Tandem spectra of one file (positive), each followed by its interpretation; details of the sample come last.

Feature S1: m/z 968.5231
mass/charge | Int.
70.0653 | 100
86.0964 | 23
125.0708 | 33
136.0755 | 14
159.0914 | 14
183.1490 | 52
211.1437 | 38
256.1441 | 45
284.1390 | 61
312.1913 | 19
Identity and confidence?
By mass alone: 159.0914 C10H11N2+, 136.0755 C8H10NO+, 125.0708 C6H9N2O+, 86.0964 C5H12N+, 70.0653 C4H8N+. Possible markers: 86.0964 (leucine or isoleucine immonium), 70.0653 (proline immonium). No confident formula. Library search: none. Retention 305 s.

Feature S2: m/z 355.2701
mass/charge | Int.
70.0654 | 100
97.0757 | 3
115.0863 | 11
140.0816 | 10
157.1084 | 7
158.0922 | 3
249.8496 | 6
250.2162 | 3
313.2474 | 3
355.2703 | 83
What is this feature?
Best ion formula, uncertain: C18H35N4O3+. Retention 279 s.
Peaks:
  70.0654: C4H8N+
  115.0863: C5H11N2O+
  140.0816: C6H10N3O+
  157.1084: C6H13N4O+
  355.2703: C18H35N4O3+ (precursor)

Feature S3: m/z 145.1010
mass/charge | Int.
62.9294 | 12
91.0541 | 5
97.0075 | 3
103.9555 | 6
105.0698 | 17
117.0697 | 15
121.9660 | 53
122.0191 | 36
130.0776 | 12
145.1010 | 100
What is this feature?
Ion formula C11H13+; adduct and structure open. A better scan would help confirm this. Retention 303 s.

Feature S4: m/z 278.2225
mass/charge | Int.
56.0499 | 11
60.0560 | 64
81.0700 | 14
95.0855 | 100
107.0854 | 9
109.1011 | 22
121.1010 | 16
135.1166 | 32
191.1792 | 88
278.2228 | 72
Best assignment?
Candidate ion formulas, none certain: C16H28N3O+ (score 0.53, explains 89%). If right, neutral C16H27N3O, [M+H]+. If C16H28N3O+: main product ions: 191.1792 C14H23+, 135.1166 C10H15+, 121.1010 C9H13+, 109.1011 C8H13+, 107.0854 C8H11+, 95.0855 C7H11+, 81.0700 C6H9+, 56.0499 C3H6N+. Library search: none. Retention 276 s.

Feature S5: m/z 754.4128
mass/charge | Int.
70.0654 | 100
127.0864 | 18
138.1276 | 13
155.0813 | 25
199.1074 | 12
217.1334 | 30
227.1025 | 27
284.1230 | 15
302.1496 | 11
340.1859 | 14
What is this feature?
By mass alone: 155.0813 C7H11N2O2+, 138.1276 C9H16N+, 127.0864 C6H11N2O+, 70.0654 C4H8N+. Possible markers: 70.0654 (proline immonium). No confident formula. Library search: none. Retention 273 s.

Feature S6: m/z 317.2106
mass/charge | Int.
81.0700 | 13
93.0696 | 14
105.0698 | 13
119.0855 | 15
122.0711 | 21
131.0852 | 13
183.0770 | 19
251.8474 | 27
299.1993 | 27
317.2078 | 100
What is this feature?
Mass differences fit H2O to 299.1993. By mass alone: 131.0852 C10H11+, 119.0855 C9H11+, 105.0698 C8H9+, 93.0696 C7H9+, 81.0700 C6H9+. No confident formula. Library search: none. Retention 298 s.

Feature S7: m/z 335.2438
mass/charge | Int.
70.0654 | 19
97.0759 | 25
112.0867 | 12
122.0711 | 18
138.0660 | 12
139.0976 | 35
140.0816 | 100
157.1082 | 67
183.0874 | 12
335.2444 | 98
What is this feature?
Best ion formula, uncertain: C18H31N4O2+. Another ion of the same compound would help confirm this. Retention 282 s.
Peaks:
  70.0654: C4H8N+
  97.0759: C5H9N2+
  112.0867: C5H10N3+
  122.0711: C6H8N3+
  138.0660: C6H8N3O+
  139.0976: C6H11N4+
  140.0816: C6H10N3O+
  157.1082: C6H13N4O+
  183.0874: C7H11N4O2+
  335.2444: C18H31N4O2+ (precursor)

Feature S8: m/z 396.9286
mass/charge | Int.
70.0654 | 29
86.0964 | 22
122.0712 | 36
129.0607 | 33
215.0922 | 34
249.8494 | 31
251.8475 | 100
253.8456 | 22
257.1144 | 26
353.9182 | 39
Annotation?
By mass alone: 122.0712 C6H8N3+, 86.0964 C5H12N+, 70.0654 C4H8N+. Possible markers: 86.0964 (leucine or isoleucine immonium), 70.0654 (proline immonium). No confident formula. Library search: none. Retention 273 s.

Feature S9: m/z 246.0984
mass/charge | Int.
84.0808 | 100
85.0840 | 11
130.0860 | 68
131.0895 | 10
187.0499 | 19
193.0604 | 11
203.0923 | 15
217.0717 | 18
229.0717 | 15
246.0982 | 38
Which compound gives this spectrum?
Ion formula C11H12N5O2+; adduct and structure open. A better scan would help confirm this. Retention 282 s.

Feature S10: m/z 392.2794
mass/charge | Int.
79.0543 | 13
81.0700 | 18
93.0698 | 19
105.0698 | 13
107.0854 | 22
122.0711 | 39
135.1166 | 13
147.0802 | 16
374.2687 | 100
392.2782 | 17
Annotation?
Best ion formula, uncertain: C23H38NO4+. Another ion of the same compound would help confirm this. Retention 274 s.
Peaks:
  79.0543: C6H7+
  81.0700: C6H9+
  93.0698: C7H9+
  105.0698: C8H9+
  107.0854: C8H11+
  135.1166: C10H15+
  147.0802: C10H11O+
  374.2687: C23H36NO3+ (H2O lost)
  392.2782: C23H38NO4+ (precursor)

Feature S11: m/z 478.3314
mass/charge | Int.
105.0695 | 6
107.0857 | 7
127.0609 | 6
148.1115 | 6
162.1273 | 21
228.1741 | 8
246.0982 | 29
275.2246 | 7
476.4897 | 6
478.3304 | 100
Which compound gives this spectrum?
Best ion formula, uncertain: C31H44NO3+. Another ion of the same compound would help confirm this. Retention 302 s.
Peaks:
  105.0695: C8H9+
  107.0857: C8H11+
  148.1115: C10H14N+
  162.1273: C11H16N+
  228.1741: C16H22N+
  275.2246: C18H29NO+•
  478.3304: C31H44NO3+ (precursor)

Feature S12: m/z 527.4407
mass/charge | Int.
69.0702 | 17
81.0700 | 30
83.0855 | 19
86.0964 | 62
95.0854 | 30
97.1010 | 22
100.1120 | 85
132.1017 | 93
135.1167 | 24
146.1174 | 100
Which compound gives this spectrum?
Candidate ion formulas, none certain: C30H59N2O5+ (score 0.70, explains 100%). If C30H59N2O5+: main product ions: 146.1174 C7H16NO2+, 135.1167 C10H15+, 132.1017 C6H14NO2+, 100.1120 C6H14N+, 97.1010 C7H13+, 95.0854 C7H11+, 86.0964 C5H12N+, 83.0855 C6H11+, 81.0700 C6H9+, 69.0702 C5H9+. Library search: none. Retention 293 s.

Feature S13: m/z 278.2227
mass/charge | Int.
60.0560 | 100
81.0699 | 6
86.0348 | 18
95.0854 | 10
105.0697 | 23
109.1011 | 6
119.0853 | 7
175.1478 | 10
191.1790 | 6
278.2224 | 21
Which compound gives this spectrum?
Likely formula C16H27N3O ([M+H]+, ion C16H28N3O+). Retention 314 s.
Ranked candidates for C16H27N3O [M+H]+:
  CC(C)=CCCC(C)=CCCC(C)=CC(=O)NC(=N)N, p=22%
  something else, p=78%
Peaks:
  81.0699: C6H9+
  95.0854: C7H11+
  105.0697: C8H9+
  109.1011: C8H13+
  119.0853: C9H11+
  175.1478: C13H19+
  191.1790: C14H23+ (C2H5N3O lost)
  278.2224: C16H28N3O+ (precursor)

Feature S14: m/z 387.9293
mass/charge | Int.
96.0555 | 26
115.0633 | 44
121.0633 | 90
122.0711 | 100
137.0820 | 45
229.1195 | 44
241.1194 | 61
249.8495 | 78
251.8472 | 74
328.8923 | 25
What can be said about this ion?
By mass alone: 137.0820 C6H9N4+, 122.0711 C6H8N3+, 96.0555 C4H6N3+. No confident formula. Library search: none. Retention 295 s.

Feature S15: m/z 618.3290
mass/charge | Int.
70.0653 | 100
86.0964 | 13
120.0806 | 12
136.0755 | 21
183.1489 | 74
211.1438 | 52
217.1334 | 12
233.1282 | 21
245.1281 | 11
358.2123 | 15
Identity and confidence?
By mass alone: 136.0755 C8H10NO+, 120.0806 C8H10N+, 86.0964 C5H12N+, 70.0653 C4H8N+. Possible markers: 136.0755 (tyrosine immonium), 70.0653 (proline immonium). No confident formula. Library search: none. Retention 293 s.

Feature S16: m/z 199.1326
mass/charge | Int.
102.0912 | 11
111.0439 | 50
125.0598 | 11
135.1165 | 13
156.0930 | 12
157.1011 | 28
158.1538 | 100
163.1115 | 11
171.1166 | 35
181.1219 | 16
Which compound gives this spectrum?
Ion formula C11H19O3+; adduct and structure open. Retention 277 s.

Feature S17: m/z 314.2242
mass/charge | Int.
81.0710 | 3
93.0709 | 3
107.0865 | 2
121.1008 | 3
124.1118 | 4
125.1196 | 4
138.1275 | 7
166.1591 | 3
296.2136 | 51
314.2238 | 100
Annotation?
Mass differences fit H2O to 296.2136. By mass alone: 166.1591 C11H20N+, 138.1275 C9H16N+, 124.1118 C8H14N+, 121.1008 C9H13+. Candidate ion formulas, none certain: C17H33NO2P+ (score 0.20, explains 49%). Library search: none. Retention 315 s.

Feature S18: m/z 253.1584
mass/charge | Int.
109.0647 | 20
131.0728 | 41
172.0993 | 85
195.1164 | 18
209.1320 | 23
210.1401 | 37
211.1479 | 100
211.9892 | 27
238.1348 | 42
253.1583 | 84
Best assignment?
Reads as calcium adduct ion (CaC12H25N2O+). Retention 299 s.

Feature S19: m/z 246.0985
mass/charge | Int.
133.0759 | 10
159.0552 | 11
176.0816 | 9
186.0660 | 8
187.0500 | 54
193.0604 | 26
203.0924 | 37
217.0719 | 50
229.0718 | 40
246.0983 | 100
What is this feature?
[M+H]+ of C11H11N5O2; best candidate, uncertain: N=C1NC(=O)C(=C2CCNC(=O)c3[nH]ccc32)N1. Retention 317 s.
Ranked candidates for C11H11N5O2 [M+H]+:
  N=C1NC(=O)C(=C2CCNC(=O)c3[nH]ccc32)N1, p=59%
  NC1=NC(=C2CNC(=O)c3[nH]ccc3C2)C(=O)N1, p=6%
  something else, p=35%
Peaks:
  133.0759: C8H9N2+
  159.0552: C9H7N2O+ (C2H5N3O lost)
  176.0816: C9H10N3O+ (C2H2N2O lost)
  186.0660: C10H8N3O+ (CH4N2O lost)
  187.0500: C10H7N2O2+ (CH5N3 lost)
  203.0924: C10H11N4O+ (HNCO lost)
  217.0719: C10H9N4O2+ (CH3N lost)
  229.0718: C11H9N4O2+ (NH3 lost)
  246.0983: C11H12N5O2+ (precursor)

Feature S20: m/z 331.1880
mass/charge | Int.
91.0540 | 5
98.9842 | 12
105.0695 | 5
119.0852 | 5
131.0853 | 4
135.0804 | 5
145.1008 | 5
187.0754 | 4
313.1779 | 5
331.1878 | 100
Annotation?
Best ion formula, uncertain: C18H28NaO4+. Retention 316 s.
Peaks:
  91.0540: C7H7+
  105.0695: C8H9+
  119.0852: C9H11+
  131.0853: C10H11+
  135.0804: C9H11O+
  145.1008: C11H13+
  313.1779: C18H26NaO3+ (H2O lost)
  331.1878: C18H28NaO4+ (precursor)

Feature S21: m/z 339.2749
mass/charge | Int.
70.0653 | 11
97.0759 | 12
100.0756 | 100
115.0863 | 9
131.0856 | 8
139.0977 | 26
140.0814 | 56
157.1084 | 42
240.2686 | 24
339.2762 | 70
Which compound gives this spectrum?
Candidate ion formulas, none certain: C18H35N4O2+ (score 0.84, explains 75%). If right, neutral C18H34N4O2, [M+H]+. If C18H35N4O2+: main product ions: 240.2686 C16H34N+, 157.1084 C6H13N4O+, 140.0814 C6H10N3O+, 139.0977 C6H11N4+, 131.0856 C10H11+, 115.0863 C5H11N2O+, 100.0756 C5H10NO+, 97.0759 C5H9N2+, 70.0653 C4H8N+. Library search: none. Retention 305 s.

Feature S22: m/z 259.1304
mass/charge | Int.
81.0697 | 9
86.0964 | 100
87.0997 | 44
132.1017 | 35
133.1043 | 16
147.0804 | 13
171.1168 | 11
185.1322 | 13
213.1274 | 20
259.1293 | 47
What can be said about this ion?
By mass alone: 132.1017 C6H14NO2+, 86.0964 C5H12N+, 81.0697 C6H9+. Possible markers: 86.0964 (leucine or isoleucine immonium). No confident formula. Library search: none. Retention 283 s.

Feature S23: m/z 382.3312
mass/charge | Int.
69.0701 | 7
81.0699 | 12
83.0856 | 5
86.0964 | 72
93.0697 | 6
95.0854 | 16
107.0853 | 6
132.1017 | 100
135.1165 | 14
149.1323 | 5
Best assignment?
Likely formula C23H43NO3 ([M+H]+, ion C23H44NO3+). Retention 283 s.
Peaks:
  69.0701: C5H9+
  81.0699: C6H9+
  83.0856: C6H11+
  86.0964: C5H12N+
  93.0697: C7H9+
  95.0854: C7H11+
  107.0853: C8H11+
  132.1017: C6H14NO2+
  135.1165: C10H15+
  149.1323: C11H17+

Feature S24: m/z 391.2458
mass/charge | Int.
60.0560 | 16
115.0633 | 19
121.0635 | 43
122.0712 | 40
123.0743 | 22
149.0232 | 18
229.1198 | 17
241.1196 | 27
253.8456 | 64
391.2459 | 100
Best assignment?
Best ion formula, uncertain: C21H36NaO5+. A better scan would help confirm this. Retention 317 s.

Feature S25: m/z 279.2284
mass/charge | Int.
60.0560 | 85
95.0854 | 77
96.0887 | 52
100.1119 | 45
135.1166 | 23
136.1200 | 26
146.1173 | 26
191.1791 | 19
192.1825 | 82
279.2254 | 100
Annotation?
By mass alone: 146.1173 C7H16NO2+, 100.1119 C6H14N+. No confident formula. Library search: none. Retention 275 s.

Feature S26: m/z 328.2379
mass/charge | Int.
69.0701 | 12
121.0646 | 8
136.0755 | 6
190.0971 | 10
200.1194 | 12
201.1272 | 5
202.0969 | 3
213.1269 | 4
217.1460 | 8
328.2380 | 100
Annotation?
Candidate ion formulas, none certain: C20H30N3O+ (score 0.63, explains 100%). If right, neutral C20H29N3O, [M+H]+. If C20H30N3O+: main product ions: 213.1269 C15H17O+, 202.0969 C11H12N3O+, 201.1272 C14H17O+, 190.0971 C10H12N3O+, 136.0755 C8H10NO+, 121.0646 C8H9O+, 69.0701 C5H9+. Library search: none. Retention 305 s.

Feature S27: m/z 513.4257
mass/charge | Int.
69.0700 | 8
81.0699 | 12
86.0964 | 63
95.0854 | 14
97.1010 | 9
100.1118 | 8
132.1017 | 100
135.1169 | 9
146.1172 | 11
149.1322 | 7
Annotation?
Likely formula C29H56N2O5 ([M+H]+, ion C29H57N2O5+). Retention 277 s.
Peaks:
  69.0700: C5H9+
  81.0699: C6H9+
  86.0964: C5H12N+
  95.0854: C7H11+
  97.1010: C7H13+
  100.1118: C6H14N+
  132.1017: C6H14NO2+
  135.1169: C10H15+
  146.1172: C7H16NO2+
  149.1322: C11H17+

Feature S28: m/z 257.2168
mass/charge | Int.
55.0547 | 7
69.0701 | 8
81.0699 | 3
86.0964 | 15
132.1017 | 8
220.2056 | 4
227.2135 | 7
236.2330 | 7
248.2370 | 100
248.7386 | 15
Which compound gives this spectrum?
No confident formula. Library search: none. Retention 277 s.

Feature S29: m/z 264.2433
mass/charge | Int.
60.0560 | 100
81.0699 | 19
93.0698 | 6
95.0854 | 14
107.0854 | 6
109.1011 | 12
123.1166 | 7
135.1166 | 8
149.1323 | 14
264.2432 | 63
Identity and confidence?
[M+H]+ of C16H29N3; best candidate, uncertain: 2-[(2E,6E)-3,7,11-trimethyldodeca-2,6,10-trienyl]guanidine, CC(C)=CCCC(C)=CCCC(C)=CCN=C(N)N. Retention 317 s.
Ranked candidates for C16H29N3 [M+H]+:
  2-[(2E,6E)-3,7,11-trimethyldodeca-2,6,10-trienyl]guanidine, CC(C)=CCCC(C)=CCCC(C)=CCN=C(N)N, p=64%
  something else, p=36%
Peaks:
  81.0699: C6H9+
  93.0698: C7H9+
  95.0854: C7H11+
  107.0854: C8H11+
  109.1011: C8H13+
  123.1166: C9H15+
  135.1166: C10H15+
  149.1323: C11H17+
  264.2432: C16H30N3+ (precursor)

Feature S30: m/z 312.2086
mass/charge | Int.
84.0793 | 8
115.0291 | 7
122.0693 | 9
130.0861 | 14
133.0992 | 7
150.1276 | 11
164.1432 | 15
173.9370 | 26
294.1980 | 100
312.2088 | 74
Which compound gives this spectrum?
Mass differences fit H2O to 294.1980. By mass alone: 164.1432 C11H18N+, 150.1276 C10H16N+. Candidate ion formulas, none certain: C17H31NO2P+ (score 0.09, explains 53%). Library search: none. Retention 301 s.

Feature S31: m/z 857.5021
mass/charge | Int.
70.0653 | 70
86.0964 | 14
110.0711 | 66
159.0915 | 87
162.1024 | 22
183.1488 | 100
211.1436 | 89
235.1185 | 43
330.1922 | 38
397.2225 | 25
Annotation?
By mass alone: 162.1024 C9H12N3+, 159.0915 C10H11N2+, 110.0711 C5H8N3+, 86.0964 C5H12N+, 70.0653 C4H8N+. Possible markers: 159.0915 (tryptophan immonium), 110.0711 (histidine immonium), 70.0653 (proline immonium). No confident formula. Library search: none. Retention 281 s.

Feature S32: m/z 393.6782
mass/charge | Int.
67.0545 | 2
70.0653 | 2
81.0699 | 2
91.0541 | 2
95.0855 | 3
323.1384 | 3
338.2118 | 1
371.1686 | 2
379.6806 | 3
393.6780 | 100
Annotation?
By mass alone: 95.0855 C7H11+, 91.0541 C7H7+, 81.0699 C6H9+, 70.0653 C4H8N+, 67.0545 C5H7+. Possible markers: 91.0541 (benzyl or tropylium), 70.0653 (proline immonium). No confident formula. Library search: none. Retention 280 s.

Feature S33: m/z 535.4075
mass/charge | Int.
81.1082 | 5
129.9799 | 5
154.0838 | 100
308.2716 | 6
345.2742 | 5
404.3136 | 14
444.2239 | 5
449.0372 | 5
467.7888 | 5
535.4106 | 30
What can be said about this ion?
Best ion formula, uncertain: C29H56N2NaO5+. Retention 286 s.
Peaks:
  154.0838: C6H13NNaO2+
  345.2742: C18H37N2O4+
  404.3136: C23H43NNaO3+
  535.4106: C29H56N2NaO5+ (precursor)

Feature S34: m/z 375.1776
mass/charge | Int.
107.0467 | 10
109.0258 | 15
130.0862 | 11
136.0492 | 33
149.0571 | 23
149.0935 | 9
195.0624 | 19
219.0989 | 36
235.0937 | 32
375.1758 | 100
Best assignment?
By mass alone: 130.0862 C6H12NO2+. No confident formula. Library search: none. Retention 318 s.

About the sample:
Source given for the study: environmental samples
Mass spectrometer: Q Exactive
Method: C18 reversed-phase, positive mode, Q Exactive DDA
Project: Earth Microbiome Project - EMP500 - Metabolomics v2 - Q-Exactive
